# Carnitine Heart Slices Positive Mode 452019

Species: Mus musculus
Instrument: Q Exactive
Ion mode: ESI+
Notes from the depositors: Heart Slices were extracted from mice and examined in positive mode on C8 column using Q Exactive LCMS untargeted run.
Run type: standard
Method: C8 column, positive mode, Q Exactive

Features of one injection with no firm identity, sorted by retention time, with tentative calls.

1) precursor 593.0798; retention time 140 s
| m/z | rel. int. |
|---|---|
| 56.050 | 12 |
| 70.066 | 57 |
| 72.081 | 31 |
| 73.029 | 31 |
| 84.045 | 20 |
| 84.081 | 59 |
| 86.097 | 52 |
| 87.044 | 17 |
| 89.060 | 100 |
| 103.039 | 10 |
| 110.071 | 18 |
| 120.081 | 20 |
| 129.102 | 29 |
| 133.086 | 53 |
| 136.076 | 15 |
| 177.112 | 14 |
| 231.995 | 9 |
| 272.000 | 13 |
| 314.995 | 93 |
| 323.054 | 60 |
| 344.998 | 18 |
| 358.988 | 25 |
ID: Small ions: 133.086 C6H13O3+, 89.060 C4H9O2+, 84.081 C5H10N+. Possible markers: 133.086 (polyethylene glycol unit), 89.060 (polyethylene glycol unit), 84.081 (lysine or pipecolate immonium).

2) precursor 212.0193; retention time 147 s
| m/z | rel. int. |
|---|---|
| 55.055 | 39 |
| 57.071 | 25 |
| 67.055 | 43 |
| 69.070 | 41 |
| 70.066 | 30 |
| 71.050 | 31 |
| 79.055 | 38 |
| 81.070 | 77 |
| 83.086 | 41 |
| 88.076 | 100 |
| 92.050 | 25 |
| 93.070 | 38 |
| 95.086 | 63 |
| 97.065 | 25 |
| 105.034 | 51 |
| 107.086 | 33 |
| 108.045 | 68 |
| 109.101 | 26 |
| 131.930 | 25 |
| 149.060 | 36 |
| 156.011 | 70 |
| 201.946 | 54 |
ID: Small ions: 108.045 C6H6NO+.

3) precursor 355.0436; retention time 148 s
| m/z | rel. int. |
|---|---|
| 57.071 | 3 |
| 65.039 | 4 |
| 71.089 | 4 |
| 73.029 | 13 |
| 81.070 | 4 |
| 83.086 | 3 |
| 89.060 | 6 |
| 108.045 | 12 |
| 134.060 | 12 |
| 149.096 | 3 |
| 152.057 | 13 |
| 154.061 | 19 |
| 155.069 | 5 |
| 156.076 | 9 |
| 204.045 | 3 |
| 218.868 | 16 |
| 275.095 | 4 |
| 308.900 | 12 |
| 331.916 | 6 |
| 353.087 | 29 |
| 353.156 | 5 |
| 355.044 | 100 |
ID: Small ions: 108.045 C6H6NO+, 89.060 C4H9O2+, 73.029 C3H5O2+. Possible markers: 89.060 (polyethylene glycol unit).

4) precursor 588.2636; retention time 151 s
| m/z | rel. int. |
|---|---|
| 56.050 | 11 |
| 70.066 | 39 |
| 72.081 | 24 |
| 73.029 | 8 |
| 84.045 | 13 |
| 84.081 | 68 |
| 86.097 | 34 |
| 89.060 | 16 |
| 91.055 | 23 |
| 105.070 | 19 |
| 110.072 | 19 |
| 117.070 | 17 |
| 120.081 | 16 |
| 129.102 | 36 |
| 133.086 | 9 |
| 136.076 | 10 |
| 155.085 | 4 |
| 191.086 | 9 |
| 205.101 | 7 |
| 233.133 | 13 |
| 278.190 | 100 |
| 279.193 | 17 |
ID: Small ions: 129.102 C6H13N2O+, 86.097 C5H12N+, 84.081 C5H10N+. Possible markers: 86.097 (leucine or isoleucine immonium), 84.081 (lysine or pipecolate immonium).

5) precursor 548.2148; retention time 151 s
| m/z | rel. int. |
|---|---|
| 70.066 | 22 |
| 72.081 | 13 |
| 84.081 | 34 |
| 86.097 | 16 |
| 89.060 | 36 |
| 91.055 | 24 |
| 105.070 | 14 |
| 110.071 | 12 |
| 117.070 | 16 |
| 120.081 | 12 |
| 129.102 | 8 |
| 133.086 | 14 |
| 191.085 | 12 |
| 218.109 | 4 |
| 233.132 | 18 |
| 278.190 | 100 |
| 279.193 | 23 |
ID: Small ions: 91.055 C7H7+, 89.060 C4H9O2+, 84.081 C5H10N+. Possible markers: 91.055 (benzyl or tropylium), 89.060 (polyethylene glycol unit), 84.081 (lysine or pipecolate immonium).

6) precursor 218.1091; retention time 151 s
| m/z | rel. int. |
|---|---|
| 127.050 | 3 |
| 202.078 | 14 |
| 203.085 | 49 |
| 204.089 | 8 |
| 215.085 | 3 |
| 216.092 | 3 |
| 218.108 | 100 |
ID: Reads as metal adduct ion. Estimated probability 0.51.

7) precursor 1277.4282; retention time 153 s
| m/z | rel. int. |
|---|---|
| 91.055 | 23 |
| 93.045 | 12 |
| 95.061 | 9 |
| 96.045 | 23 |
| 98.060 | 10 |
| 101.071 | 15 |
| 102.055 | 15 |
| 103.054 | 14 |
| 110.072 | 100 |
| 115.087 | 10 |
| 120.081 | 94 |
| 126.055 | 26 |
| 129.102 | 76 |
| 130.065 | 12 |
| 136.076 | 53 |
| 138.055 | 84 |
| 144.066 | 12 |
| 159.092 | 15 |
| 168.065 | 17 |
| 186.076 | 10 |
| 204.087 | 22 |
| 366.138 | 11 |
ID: Small ions: 138.055 C7H8NO2+, 120.081 C8H10N+, 110.072 C5H8N3+. Possible markers: 120.081 (phenylalanine immonium), 110.072 (histidine immonium).

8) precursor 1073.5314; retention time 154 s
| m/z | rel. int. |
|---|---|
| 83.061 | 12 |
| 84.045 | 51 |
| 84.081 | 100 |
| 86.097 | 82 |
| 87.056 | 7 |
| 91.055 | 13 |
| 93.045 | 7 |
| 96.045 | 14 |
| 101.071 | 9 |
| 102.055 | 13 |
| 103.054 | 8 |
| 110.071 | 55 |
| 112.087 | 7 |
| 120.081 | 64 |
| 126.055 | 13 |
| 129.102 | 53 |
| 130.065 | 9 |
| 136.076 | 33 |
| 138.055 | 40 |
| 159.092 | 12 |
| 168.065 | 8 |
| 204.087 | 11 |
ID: Small ions: 120.081 C8H10N+, 86.097 C5H12N+, 84.081 C5H10N+. Possible markers: 120.081 (phenylalanine immonium), 86.097 (leucine or isoleucine immonium), 84.081 (lysine or pipecolate immonium).

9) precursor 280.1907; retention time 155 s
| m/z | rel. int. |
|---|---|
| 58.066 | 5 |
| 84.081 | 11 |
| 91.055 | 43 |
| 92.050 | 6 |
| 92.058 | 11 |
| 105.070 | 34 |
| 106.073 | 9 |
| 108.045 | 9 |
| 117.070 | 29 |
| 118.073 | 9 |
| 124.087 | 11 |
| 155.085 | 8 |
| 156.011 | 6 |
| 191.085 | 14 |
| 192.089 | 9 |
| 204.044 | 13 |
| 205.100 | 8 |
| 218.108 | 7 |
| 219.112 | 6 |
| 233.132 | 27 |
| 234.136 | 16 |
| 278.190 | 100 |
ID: Best ion formula, uncertain: C16H26NO3+. Another ion of the same compound would help confirm this.

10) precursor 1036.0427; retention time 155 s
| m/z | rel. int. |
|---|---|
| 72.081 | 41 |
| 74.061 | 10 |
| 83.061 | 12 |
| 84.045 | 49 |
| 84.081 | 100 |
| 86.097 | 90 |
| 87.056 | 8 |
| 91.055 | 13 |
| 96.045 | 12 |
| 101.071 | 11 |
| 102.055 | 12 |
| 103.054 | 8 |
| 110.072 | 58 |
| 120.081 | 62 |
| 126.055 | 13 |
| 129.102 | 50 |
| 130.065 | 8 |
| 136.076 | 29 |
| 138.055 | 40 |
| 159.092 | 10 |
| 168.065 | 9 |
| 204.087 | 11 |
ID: Small ions: 120.081 C8H10N+, 86.097 C5H12N+, 84.081 C5H10N+. Possible markers: 120.081 (phenylalanine immonium), 86.097 (leucine or isoleucine immonium), 84.081 (lysine or pipecolate immonium).

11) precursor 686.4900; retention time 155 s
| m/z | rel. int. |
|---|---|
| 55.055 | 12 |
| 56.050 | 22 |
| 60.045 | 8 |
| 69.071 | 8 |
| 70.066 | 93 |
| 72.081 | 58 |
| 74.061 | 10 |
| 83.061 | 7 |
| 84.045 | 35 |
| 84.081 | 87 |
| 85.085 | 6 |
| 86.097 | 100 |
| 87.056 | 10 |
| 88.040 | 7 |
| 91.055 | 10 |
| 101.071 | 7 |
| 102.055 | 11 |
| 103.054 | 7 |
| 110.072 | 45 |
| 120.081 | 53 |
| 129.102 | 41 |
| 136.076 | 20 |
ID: Small ions: 86.097 C5H12N+, 84.081 C5H10N+, 72.081 C4H10N+. Possible markers: 86.097 (leucine or isoleucine immonium), 84.081 (lysine or pipecolate immonium).

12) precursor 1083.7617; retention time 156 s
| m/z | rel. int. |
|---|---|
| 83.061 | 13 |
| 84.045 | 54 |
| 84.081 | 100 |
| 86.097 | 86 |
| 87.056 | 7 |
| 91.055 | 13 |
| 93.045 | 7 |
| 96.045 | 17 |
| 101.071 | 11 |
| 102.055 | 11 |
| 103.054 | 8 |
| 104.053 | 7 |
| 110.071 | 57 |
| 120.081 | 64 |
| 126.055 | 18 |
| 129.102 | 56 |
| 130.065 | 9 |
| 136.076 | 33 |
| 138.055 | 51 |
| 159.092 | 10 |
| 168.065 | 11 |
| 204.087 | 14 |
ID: Small ions: 120.081 C8H10N+, 86.097 C5H12N+, 84.081 C5H10N+. Possible markers: 120.081 (phenylalanine immonium), 86.097 (leucine or isoleucine immonium), 84.081 (lysine or pipecolate immonium).

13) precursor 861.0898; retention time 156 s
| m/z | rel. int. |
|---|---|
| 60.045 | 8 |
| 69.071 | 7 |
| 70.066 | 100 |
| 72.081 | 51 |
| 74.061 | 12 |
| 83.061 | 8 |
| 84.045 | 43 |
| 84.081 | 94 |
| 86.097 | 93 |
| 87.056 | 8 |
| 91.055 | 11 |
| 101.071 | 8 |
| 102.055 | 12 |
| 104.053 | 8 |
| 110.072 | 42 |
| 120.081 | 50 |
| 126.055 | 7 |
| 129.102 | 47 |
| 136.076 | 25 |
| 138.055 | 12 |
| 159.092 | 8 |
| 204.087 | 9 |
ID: Small ions: 86.097 C5H12N+, 84.081 C5H10N+, 72.081 C4H10N+. Possible markers: 86.097 (leucine or isoleucine immonium), 84.081 (lysine or pipecolate immonium).

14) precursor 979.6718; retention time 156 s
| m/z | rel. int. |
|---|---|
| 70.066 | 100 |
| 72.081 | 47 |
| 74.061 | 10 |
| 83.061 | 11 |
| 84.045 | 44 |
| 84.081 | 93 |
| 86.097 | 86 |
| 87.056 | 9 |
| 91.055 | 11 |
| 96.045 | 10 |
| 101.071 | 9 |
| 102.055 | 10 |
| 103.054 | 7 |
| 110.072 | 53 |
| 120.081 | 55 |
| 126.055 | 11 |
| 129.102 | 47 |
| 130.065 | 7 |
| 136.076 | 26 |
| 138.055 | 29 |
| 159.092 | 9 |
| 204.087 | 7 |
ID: Small ions: 120.081 C8H10N+, 86.097 C5H12N+, 84.081 C5H10N+. Possible markers: 120.081 (phenylalanine immonium), 86.097 (leucine or isoleucine immonium), 84.081 (lysine or pipecolate immonium).

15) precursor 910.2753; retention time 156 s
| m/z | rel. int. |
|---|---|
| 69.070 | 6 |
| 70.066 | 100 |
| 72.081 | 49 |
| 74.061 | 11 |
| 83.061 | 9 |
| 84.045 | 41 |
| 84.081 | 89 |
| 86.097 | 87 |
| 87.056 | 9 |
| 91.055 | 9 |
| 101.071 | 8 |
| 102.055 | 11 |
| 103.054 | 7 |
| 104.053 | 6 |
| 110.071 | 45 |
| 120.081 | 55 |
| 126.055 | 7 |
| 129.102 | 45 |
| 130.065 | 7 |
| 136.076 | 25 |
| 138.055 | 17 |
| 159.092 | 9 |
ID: Small ions: 86.097 C5H12N+, 84.081 C5H10N+, 70.066 C4H8N+. Possible markers: 86.097 (leucine or isoleucine immonium), 84.081 (lysine or pipecolate immonium), 70.066 (proline immonium).
